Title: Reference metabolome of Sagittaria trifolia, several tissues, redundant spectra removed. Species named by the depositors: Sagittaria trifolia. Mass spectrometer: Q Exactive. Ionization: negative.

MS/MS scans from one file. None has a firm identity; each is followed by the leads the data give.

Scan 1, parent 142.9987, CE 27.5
strong (>30%): 142.999 [precursor] 124.988 111.009 99.045 87.009 [C3H3O3- loss of C2O2] 85.030 71.014 [C3H3O2- loss of C2O3] 67.019 59.014 [C2H3O2- loss of C3O3]
medium (5-30%): 140.983 125.024 115.040 112.988 [C4HO4- loss of CH2O] 101.024 97.030 96.993 [C4HO3- loss of CH2O2] 83.014 81.035 73.029 72.993 [C2HO3- loss of C3H2O2] 69.035 53.003 [C3HO- loss of C2H2O4]
Assignment: Composition C5H3O5-; not identified further.

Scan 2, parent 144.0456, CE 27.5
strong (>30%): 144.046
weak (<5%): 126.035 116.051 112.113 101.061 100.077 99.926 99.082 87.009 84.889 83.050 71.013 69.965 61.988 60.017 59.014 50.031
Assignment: Composition C9H6NO-; not identified further.

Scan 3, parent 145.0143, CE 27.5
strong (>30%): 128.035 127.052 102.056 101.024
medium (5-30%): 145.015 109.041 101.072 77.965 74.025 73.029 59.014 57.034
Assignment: Likely Alpha-ketoglutaric acid, O=C(O)CCC(=O)C(=O)O (C5H6O5, [M-H]-).

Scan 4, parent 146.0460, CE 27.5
strong (>30%): 128.035 [C5H6NO3- loss of H2O] 102.056 [C4H8NO2- loss of CO2]
medium (5-30%): 146.046 [precursor] 129.020 [C5H5O4- loss of NH3] 118.030 101.061 87.009 [C3H3O3- loss of C2H5NO] 85.030 [C4H5O2- loss of CH3NO2] 71.050 [C4H7O- loss of CHNO3] 71.014 [C3H3O2- loss of C2H5NO2] 59.014 [C2H3O2- acetate or sugar cross-ring ion] 57.034 [C3H5O- loss of C2H3NO3]
weak (<5%): 103.059 103.040 101.024 99.009 84.045 83.050 75.009 74.025 73.066 72.993
Assignment: Likely glutamic acid, NC(CCC(=O)O)C(=O)O (C5H9NO4, [M-H]-). Class: Carboxylic acids and derivatives.
Chance of each structure for C5H9NO4 [M-H]-: glutamic acid, NC(CCC(=O)O)C(=O)O: 85% | something else: 15%

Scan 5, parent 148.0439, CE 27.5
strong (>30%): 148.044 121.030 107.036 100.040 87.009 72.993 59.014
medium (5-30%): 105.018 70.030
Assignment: Likely formula C5H11NO2S ([M-H]-, ion C5H10NO2S-).

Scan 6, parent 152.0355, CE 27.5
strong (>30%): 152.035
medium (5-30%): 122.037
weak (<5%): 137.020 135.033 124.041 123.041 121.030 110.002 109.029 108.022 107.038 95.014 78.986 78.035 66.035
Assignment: Likely formula C7H7NO3 ([M-H]-, ion C7H6NO3-).

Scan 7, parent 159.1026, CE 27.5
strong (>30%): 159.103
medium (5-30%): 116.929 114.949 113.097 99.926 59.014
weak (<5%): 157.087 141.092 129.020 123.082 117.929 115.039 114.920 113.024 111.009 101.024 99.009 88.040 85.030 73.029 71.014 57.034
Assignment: Composition C8H15O3-; not identified further.

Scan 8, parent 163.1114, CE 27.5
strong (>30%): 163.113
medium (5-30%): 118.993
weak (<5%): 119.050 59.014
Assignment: Likely formula C11H16O ([M-H]-, ion C11H15O-).
